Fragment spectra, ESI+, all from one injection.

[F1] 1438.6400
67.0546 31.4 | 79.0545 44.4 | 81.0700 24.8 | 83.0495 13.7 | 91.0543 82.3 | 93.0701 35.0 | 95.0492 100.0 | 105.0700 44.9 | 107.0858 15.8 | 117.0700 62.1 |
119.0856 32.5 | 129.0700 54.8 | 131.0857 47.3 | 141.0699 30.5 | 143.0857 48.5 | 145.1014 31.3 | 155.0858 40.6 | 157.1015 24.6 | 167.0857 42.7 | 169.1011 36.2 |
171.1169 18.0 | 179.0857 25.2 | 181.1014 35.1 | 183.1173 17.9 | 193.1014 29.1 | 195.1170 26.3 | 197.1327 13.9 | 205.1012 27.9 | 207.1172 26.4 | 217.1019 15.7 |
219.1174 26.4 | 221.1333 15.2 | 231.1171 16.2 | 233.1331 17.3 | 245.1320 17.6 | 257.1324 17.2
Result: Low-mass fragments fit 171.1169 C13H15+, 169.1011 C13H13+, 157.1015 C12H13+, 155.0858 C12H11+, 145.1014 C11H13+, 143.0857 C11H11+, 141.0699 C11H9+, 131.0857 C10H11+, 129.0700 C10H9+, 119.0856 C9H11+, 117.0700 C9H9+, 107.0858 C8H11+, 105.0700 C8H9+, 95.0492 C6H7O+, 93.0701 C7H9+, 91.0543 C7H7+, 83.0495 C5H7O+, 81.0700 C6H9+, 79.0545 C6H7+, 67.0546 C5H7+. Observed at 242 s.

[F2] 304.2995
58.0656 16.9 = C3H8N+ | 81.0700 2.2 = C6H9+ | 91.0543 52.4 = C7H7+ | 92.0576 3.6 | 95.0856 2.0 | 107.0855 1.9 | 123.0805 2.1 | 212.2375 27.1 = C14H30N+ loss of C7H8 | 213.2411 4.3 | 304.2994 100.0 = precursor
Result: [M]+ of C21H38N; a weak lead is Benzododecinium, CCCCCCCCCCCC[N+](C)(C)Cc1ccccc1 or something close to it. Observed at 242 s.
Candidates for C21H38N [M]+, with the chance of each: Benzododecinium, CCCCCCCCCCCC[N+](C)(C)Cc1ccccc1, p=52%; other, p=48%

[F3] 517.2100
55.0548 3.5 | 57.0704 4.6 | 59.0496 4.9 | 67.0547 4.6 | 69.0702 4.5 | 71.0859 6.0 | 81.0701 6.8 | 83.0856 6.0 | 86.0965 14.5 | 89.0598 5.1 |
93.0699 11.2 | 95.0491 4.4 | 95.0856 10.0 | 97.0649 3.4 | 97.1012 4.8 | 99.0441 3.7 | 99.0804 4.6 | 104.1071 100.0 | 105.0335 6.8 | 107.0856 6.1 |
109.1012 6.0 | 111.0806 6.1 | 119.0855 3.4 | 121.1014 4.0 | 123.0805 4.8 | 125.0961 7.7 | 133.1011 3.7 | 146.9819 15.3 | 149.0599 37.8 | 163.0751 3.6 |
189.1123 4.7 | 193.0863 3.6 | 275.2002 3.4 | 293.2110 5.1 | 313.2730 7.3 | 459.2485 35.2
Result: Low-mass fragments fit 111.0806 C7H11O+, 109.1012 C8H13+, 107.0856 C8H11+, 104.1071 C5H14NO+, 95.0856 C7H11+, 93.0699 C7H9+, 89.0598 C4H9O2+, 86.0965 C5H12N+, 83.0856 C6H11+, 81.0701 C6H9+, 71.0859 C5H11+. Observed at 242 s.

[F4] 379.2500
55.0548 16.5 = C4H7+ | 58.0657 5.9 | 69.0703 7.6 = C5H9+ | 71.0858 11.2 = C5H11+ | 73.0651 100.0 = C4H9O+ | 74.0684 6.3 | 81.0701 13.2 = C6H9+ | 85.0649 9.3 = C5H9O+ | 93.0699 12.9 = C7H9+ | 95.0856 19.9 = C7H11+ |
97.0649 6.3 = C6H9O+ | 99.0442 11.5 = C5H7O2+ | 99.0805 12.2 = C6H11O+ | 105.0336 13.9 = C7H5O+ | 105.0698 5.8 = C8H9+ | 107.0856 14.5 = C8H11+ | 109.0648 9.3 = C7H9O+ | 109.1013 16.4 = C8H13+ | 111.0804 7.2 = C7H11O+ | 119.0856 8.9 = C9H11+ |
121.1012 15.9 | 123.0805 11.3 | 125.0962 13.5 | 127.1118 7.0 = C8H15O+ | 133.1015 11.2 = C10H13+ | 135.0805 7.1 | 135.1169 7.2 = C10H15+ | 137.0000 6.8 | 145.1012 6.8 = C11H13+ | 145.1222 9.9 = C8H17O2+ |
147.1168 8.5 = C11H15+ | 149.1326 7.4 = C11H17+ | 155.1067 6.0 = C9H15O2+ | 163.0755 14.2 = C10H11O2+ | 165.0918 5.9 = C10H13O2+ | 379.2462 55.0 = precursor
Result: Likely formula C22H34O5 ([M+H]+, ion C22H35O5+). This scan alone may not settle the call. Observed at 243 s.

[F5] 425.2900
67.0546 33.5 = C5H7+ | 69.0703 40.6 = C5H9+ | 71.0859 54.4 = C5H11+ | 81.0701 77.7 = C6H9+ | 83.0493 38.4 = C5H7O+ | 83.0857 31.6 = C6H11+ | 85.0651 34.0 = C5H9O+ | 93.0699 67.9 = C7H9+ | 95.0492 41.3 = C6H7O+ | 95.0856 100.0 = C7H11+ |
97.0650 31.9 = C6H9O+ | 99.0442 45.7 = C5H7O2+ | 99.0806 62.6 = C6H11O+ | 101.0234 37.2 = C4H5O3+ | 105.0698 29.4 = C8H9+ | 107.0857 76.9 = C8H11+ | 109.0649 46.3 = C7H9O+ | 109.1014 64.5 = C8H13+ | 111.0804 36.3 = C7H11O+ | 119.0857 42.9 = C9H11+ |
121.1013 50.6 | 123.0804 43.9 | 125.0962 74.8 | 127.0755 32.3 = C7H11O2+ | 127.1118 36.9 = C8H15O+ | 133.1013 43.1 = C10H13+ | 135.0806 42.9 | 135.1171 37.6 = C10H15+ | 137.0962 35.3 = C9H13O+ | 145.1012 39.6 = C11H13+ |
147.1170 36.1 = C11H15+ | 149.0960 34.1 = C10H13O+ | 151.1120 50.0 = C10H15O+ | 155.1065 32.0 = C9H15O2+ | 159.1171 33.2 = C12H15+ | 163.1119 36.9 = C11H15O+
Result: Likely formula C24H40O6 ([M+H]+, ion C24H41O6+). Observed at 243 s.

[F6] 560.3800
55.0548 20.2 = C4H7+ | 57.0704 14.3 = C4H9+ | 59.0497 16.1 = C3H7O+ | 67.0547 21.7 = C5H7+ | 69.0702 15.1 = C5H9+ | 71.0859 13.1 = C5H11+ | 79.0544 13.1 = C6H7+ | 81.0702 25.0 = C6H9+ | 83.0857 21.7 = C6H11+ | 85.0649 12.6 = C5H9O+ |
89.0598 22.5 = C4H9O2+ | 93.0699 18.8 = C7H9+ | 95.0856 30.7 = C7H11+ | 97.1013 35.0 = C7H13+ | 99.0805 15.7 = C6H11O+ | 107.0856 27.0 = C8H11+ | 109.1013 29.8 = C8H13+ | 111.0806 14.4 = C7H11O+ | 119.0855 11.7 = C9H11+ | 121.1013 15.3 |
123.0805 11.4 | 125.0962 54.2 | 133.0860 13.7 = C6H13O3+ | 133.1011 11.6 = C10H13+ | 135.0805 11.2 | 135.1167 10.3 = C10H15+ | 151.1121 17.3 = C10H15O+ | 155.1074 10.8 = C9H15O2+ | 189.1122 32.1 = C9H17O4+ | 227.1280 100.0 = C12H19O4+ |
245.1383 42.3 = C12H21O5+ | 263.2004 29.7 = C17H27O2+ | 275.2005 13.3 = C18H27O2+ | 281.2109 52.0 = C17H29O3+ | 345.2043 15.6 | 525.3376 20.7
Result: Ion formula probably C29H54NO9+. This scan alone may not settle the call. Observed at 243 s.

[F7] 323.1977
109.0050 3.1 | 137.0000 100.0 = C3H6O4P+ loss of C12H26O | 138.0034 3.0 | 155.0105 14.6 = C3H8O5P+ loss of C12H24 | 193.0627 4.6 = C7H14O4P+ loss of C8H18O | 211.0732 22.1 = C7H16O5P+ loss of C8H16 | 267.1355 6.8 = C11H24O5P+ loss of C4H8
Result: Likely butyl 3-dibutoxyphosphorylpropanoate, CCCCOC(=O)CCP(=O)(OCCCC)OCCCC (C15H31O5P, [M+H]+). Class: Organic phosphonic acids and derivatives. Observed at 243 s.
Candidates for C15H31O5P [M+H]+, with the chance of each: butyl 3-dibutoxyphosphorylpropanoate, CCCCOC(=O)CCP(=O)(OCCCC)OCCCC, p=73%; other, p=27%

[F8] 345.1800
55.0547 8.5 = C4H7+ | 57.0704 5.2 = C4H9+ | 67.0547 5.3 = C5H7+ | 69.0702 10.6 = C5H9+ | 71.0495 5.1 = C4H7O+ | 71.0858 7.0 = C5H11+ | 81.0701 12.3 = C6H9+ | 83.0493 4.7 = C5H7O+ | 83.0856 7.7 = C6H11+ | 93.0700 8.8 = C7H9+ |
95.0856 15.7 = C7H11+ | 97.1012 8.6 = C7H13+ | 99.0805 6.7 = C6H11O+ | 105.0335 5.9 = C7H5O+ | 105.0699 5.5 = C8H9+ | 107.0855 9.4 = C8H11+ | 109.1013 10.4 = C8H13+ | 111.0806 6.6 = C7H11O+ | 119.0855 8.0 = C9H11+ | 121.1013 9.0 |
123.0806 4.8 | 123.1169 5.0 = C9H15+ | 125.0962 6.3 | 133.1014 8.9 = C10H13+ | 135.1168 5.6 = C10H15+ | 137.0962 4.7 = C9H13O+ | 147.1172 5.5 = C11H15+ loss of C8H10N2O4 | 149.0599 15.0 = C9H9O2+ loss of C10H16N2O2 | 151.1121 5.5 = C10H15O+ loss of C9H10N2O3 | 155.1068 6.0 = C9H15O2+ loss of C10H10N2O2 |
163.0756 10.1 = C10H11O2+ loss of C9H14N2O2 | 215.0443 5.6 = C11H7N2O3+ loss of C8H18O | 223.1697 5.7 | 289.1172 14.6 = C15H17N2O4+ loss of C4H8 | 309.2415 4.9 | 345.1794 100.0 = precursor
Result: Ion formula probably C19H25N2O4+. This ion alone may not settle the call. Observed at 243 s.

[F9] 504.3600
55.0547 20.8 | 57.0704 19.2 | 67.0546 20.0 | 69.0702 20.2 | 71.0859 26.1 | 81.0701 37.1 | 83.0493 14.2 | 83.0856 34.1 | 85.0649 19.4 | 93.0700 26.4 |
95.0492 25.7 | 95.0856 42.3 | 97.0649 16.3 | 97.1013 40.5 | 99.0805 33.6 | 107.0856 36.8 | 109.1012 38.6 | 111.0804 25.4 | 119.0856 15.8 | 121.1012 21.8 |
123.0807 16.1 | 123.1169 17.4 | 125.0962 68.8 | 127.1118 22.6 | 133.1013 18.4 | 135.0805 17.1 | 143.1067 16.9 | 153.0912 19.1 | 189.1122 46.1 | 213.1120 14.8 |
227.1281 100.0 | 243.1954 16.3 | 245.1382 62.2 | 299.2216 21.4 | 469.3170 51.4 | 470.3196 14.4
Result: Low-mass fragments fit 133.1013 C10H13+, 123.1169 C9H15+, 119.0856 C9H11+, 109.1012 C8H13+, 107.0856 C8H11+, 99.0805 C6H11O+, 97.1013 C7H13+, 97.0649 C6H9O+, 95.0856 C7H11+, 93.0700 C7H9+, 85.0649 C5H9O+, 83.0856 C6H11+, 83.0493 C5H7O+, 81.0701 C6H9+, 71.0859 C5H11+, 69.0702 C5H9+, 67.0546 C5H7+, 57.0704 C4H9+, 55.0547 C4H7+. Observed at 244 s.

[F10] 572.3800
55.0547 26.3 = C4H7+ | 59.0496 100.0 = C3H7O+ | 67.0546 27.5 = C5H7+ | 71.0494 40.6 = C4H7O+ | 81.0701 41.9 = C6H9+ | 83.0493 35.0 = C5H7O+ | 83.0856 21.0 = C6H11+ | 85.0648 35.2 = C5H9O+ | 89.0598 31.6 = C4H9O2+ | 93.0699 43.7 = C7H9+ |
95.0492 26.1 = C6H7O+ | 95.0856 39.6 = C7H11+ | 97.1012 42.6 = C7H13+ | 99.0442 28.4 = C5H7O2+ | 99.0805 26.9 = C6H11O+ | 107.0856 57.0 = C8H11+ | 109.0649 22.7 = C7H9O+ | 109.1013 86.9 = C8H13+ | 111.0805 23.7 = C7H11O+ | 119.0856 24.7 = C9H11+ |
121.1013 27.8 | 123.0805 53.0 | 125.0961 96.8 | 127.1117 54.8 = C8H15O+ | 133.1012 35.0 = C10H13+ | 135.0804 26.5 | 143.1067 37.8 = C8H15O2+ | 151.1119 62.2 = C10H15O+ | 189.1123 32.1 = C9H17O4+ | 191.1431 28.3 = C13H19O+ |
209.1537 72.2 = C13H21O2+ | 227.1279 54.9 = C12H19O4+ | 245.1380 37.1 = C12H21O5+ | 275.2002 39.9 = C18H27O2+ | 293.2111 24.2 = C18H29O3+ | 447.3475 22.8 = C28H47O4+ loss of C2H7NO5
Result: Ion formula probably C30H54NO9+. This ion alone may not settle the call. Observed at 244 s.

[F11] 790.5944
57.0340 7.3 = C3H5O+ | 59.0496 100.0 = C3H7O+ | 99.0805 3.2 | 115.0755 5.9 = C6H11O2+ | 117.0911 39.2 = C6H13O2+ | 125.0962 3.8 | 175.1330 15.5 = C9H19O3+ | 227.1282 4.5 = C12H19O4+ | 233.1750 4.6 = C12H25O4+ | 447.3482 3.6
Result: Likely CC(O)COC(C)COC(C)COC(C)COC(C)COC(C)COC(C)COC(C)COC(C)COC(C)COC(C)COC(C)COC(C)CO (C39H80O14, [M+NH4]+). Observed at 245 s.
Candidates for C39H80O14 [M+NH4]+, with the chance of each: CC(O)COC(C)COC(C)COC(C)COC(C)COC(C)COC(C)COC(C)COC(C)COC(C)COC(C)COC(C)COC(C)CO, p=76%; other, p=24%

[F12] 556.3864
55.0547 11.7 = C4H7+ | 59.0496 100.0 = C3H7O+ | 67.0546 11.3 = C5H7+ | 71.0495 22.2 = C4H7O+ | 81.0701 26.5 = C6H9+ | 83.0493 18.0 = C5H7O+ | 83.0857 12.1 = C6H11+ | 85.0649 14.7 = C5H9O+ | 89.0598 19.1 | 91.0543 12.6 = C7H7+ |
93.0700 48.0 = C7H9+ | 95.0492 15.4 = C6H7O+ | 95.0856 23.2 = C7H11+ | 97.0648 13.4 = C6H9O+ | 97.1014 14.4 = C7H13+ | 99.0441 16.5 = C5H7O2+ | 105.0699 12.4 = C8H9+ | 107.0856 42.6 = C8H11+ | 109.0649 19.1 = C7H9O+ | 109.1013 31.7 = C8H13+ |
111.0805 16.2 = C7H11O+ | 119.0857 13.0 = C9H11+ | 121.1012 17.3 | 123.0805 18.6 | 125.0962 43.8 | 127.1118 27.1 = C8H15O+ | 133.1012 18.5 = C10H13+ | 135.0805 12.7 | 143.1067 28.4 = C8H15O2+ | 149.0962 12.4 = C10H13O+ |
151.1119 16.9 = C10H15O+ | 153.0911 11.9 = C9H13O2+ | 155.1070 13.2 = C9H15O2+ | 209.1536 13.0 = C13H21O2+ | 227.1276 13.0 = C12H19O4+ | 447.3467 12.2 = C28H47O4+ loss of C2H7NO4
Result: Ion formula probably C30H54NO8+. This ion alone may not settle the call. Observed at 245 s.

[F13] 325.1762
57.0704 14.0 = C4H9+ | 67.0546 8.0 = C5H7+ | 69.0702 7.2 = C5H9+ | 71.0858 8.7 = C5H11+ | 79.0544 4.1 = C6H7+ | 81.0701 18.5 = C6H9+ | 83.0857 6.0 = C6H11+ | 93.0700 9.2 = C7H9+ | 95.0856 16.4 = C7H11+ | 97.0647 3.7 |
97.1013 5.2 = C7H13+ | 98.9842 19.5 = H4O4P+ | 99.0805 7.6 = C6H11O+ | 107.0857 8.0 = C8H11+ | 109.1013 12.5 = C8H13+ | 119.0857 6.5 = C9H11+ | 121.1013 9.3 | 123.0806 3.8 | 123.1168 5.8 = C9H15+ | 127.1119 6.4 = C8H15O+ loss of C6H15O5P |
131.0857 3.9 | 133.1012 6.2 = C10H13+ loss of C4H17O6P | 135.1170 6.9 = C10H15+ loss of C4H15O6P | 138.9792 33.0 = C2H4O5P+ loss of C12H26O | 147.1169 5.5 = C11H15+ loss of C3H15O6P | 149.0963 3.9 | 149.1324 4.7 = C11H17+ loss of C3H13O6P | 156.9899 100.0 = C2H6O6P+ loss of C12H24 | 163.0756 5.4 = C10H11O2+ loss of C4H19O4P | 213.0524 42.8 = C6H14O6P+ loss of C8H16 |
269.1151 4.5 = C10H22O6P+ loss of C4H8 | 289.2160 3.7 | 289.2523 4.1 | 307.1903 4.0 | 307.2265 4.9 | 307.2630 13.4
Result: Ion formula probably C14H30O6P+. This ion alone may not settle the call. Observed at 246 s.

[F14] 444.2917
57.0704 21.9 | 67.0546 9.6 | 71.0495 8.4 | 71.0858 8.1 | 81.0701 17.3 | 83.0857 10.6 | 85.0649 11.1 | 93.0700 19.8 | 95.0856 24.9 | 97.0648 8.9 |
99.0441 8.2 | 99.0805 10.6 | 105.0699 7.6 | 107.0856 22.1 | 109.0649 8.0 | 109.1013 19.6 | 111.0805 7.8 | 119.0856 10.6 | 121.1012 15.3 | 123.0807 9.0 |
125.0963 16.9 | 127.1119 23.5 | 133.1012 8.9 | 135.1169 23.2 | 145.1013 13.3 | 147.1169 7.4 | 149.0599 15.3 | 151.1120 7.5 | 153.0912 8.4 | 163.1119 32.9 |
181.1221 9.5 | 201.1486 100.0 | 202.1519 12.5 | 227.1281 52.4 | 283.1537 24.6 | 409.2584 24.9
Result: Low-mass fragments fit 163.1119 C11H15O+, 151.1120 C10H15O+, 147.1169 C11H15+, 145.1013 C11H13+, 135.1169 C10H15+, 133.1012 C10H13+, 127.1119 C8H15O+, 119.0856 C9H11+, 111.0805 C7H11O+, 109.1013 C8H13+, 109.0649 C7H9O+, 107.0856 C8H11+, 105.0699 C8H9+, 99.0805 C6H11O+, 97.0648 C6H9O+, 95.0856 C7H11+, 93.0700 C7H9+, 85.0649 C5H9O+, 83.0857 C6H11+, 81.0701 C6H9+, 71.0858 C5H11+, 71.0495 C4H7O+, 67.0546 C5H7+, 57.0704 C4H9+. Observed at 246 s.

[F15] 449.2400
57.0704 11.6 = C4H9+ | 67.0546 8.3 = C5H7+ | 69.0703 10.1 = C5H9+ | 71.0859 9.9 = C5H11+ | 81.0701 19.0 = C6H9+ | 83.0857 6.5 = C6H11+ | 85.0649 6.9 = C5H9O+ | 93.0699 11.5 = C7H9+ | 95.0491 7.2 = C6H7O+ | 95.0857 21.6 = C7H11+ |
99.0443 8.3 = C5H7O2+ | 99.0806 10.4 = C6H11O+ | 105.0700 9.4 = C8H9+ | 107.0856 19.6 = C8H11+ | 109.0648 9.8 = C7H9O+ | 109.1013 16.4 = C8H13+ | 119.0856 9.8 = C9H11+ | 121.0647 6.5 = C8H9O+ | 121.1012 11.0 | 123.0805 10.3 |
125.0963 14.4 | 127.1118 9.8 = C8H15O+ | 133.1013 11.3 = C10H13+ | 135.0810 8.2 | 135.1172 7.8 = C10H15+ | 145.1010 9.8 = C11H13+ | 147.1169 8.6 = C11H15+ | 159.1173 9.4 = C12H15+ | 193.0835 9.6 | 201.1485 12.0 = C11H21O3+ |
249.1098 73.0 = C12H15N3O3+• | 250.1130 8.6 | 251.1251 6.8 = C9H19N2O6+ loss of C13H14N2 | 305.1364 17.4 = C15H19N3O4+• | 333.2034 14.8 = C15H29N2O6+ loss of C7H4N2 | 449.2414 100.0 = precursor
Result: Ion formula probably C22H33N4O6+. The call may need more than this one scan. Observed at 246 s.

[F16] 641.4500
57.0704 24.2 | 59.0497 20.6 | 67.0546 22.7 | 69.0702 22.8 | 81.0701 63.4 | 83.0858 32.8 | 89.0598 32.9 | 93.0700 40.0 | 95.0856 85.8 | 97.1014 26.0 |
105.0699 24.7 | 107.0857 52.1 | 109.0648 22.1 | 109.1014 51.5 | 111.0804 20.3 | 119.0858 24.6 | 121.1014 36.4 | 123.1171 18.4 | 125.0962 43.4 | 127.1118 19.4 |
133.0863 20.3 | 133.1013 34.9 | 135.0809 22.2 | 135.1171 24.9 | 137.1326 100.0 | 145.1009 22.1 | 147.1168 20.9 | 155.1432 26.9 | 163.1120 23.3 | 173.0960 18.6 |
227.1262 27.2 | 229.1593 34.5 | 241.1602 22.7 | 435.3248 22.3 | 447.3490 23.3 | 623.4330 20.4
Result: Ranked ion formulas (unconfirmed): C32H65O12+, score 0.20. Low-mass fragments fit 163.1120 C11H15O+, 155.1432 C10H19O+, 147.1168 C11H15+, 145.1009 C11H13+, 137.1326 C10H17+, 135.1171 C10H15+, 133.1013 C10H13+, 133.0863 C6H13O3+, 127.1118 C8H15O+, 123.1171 C9H15+, 119.0858 C9H11+, 109.1014 C8H13+, 107.0857 C8H11+, 105.0699 C8H9+, 97.1014 C7H13+, 95.0856 C7H11+, 93.0700 C7H9+, 89.0598 C4H9O2+, 83.0858 C6H11+, 81.0701 C6H9+, 69.0702 C5H9+, 67.0546 C5H7+, 59.0497 C3H7O+, 57.0704 C4H9+. Observed at 247 s.

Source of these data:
Sample origin: Homo sapiens
MS platform: Q Exactive
Material: oral cavity swab
Extract: ethanol-water (9:1)
Time: day 3
Method: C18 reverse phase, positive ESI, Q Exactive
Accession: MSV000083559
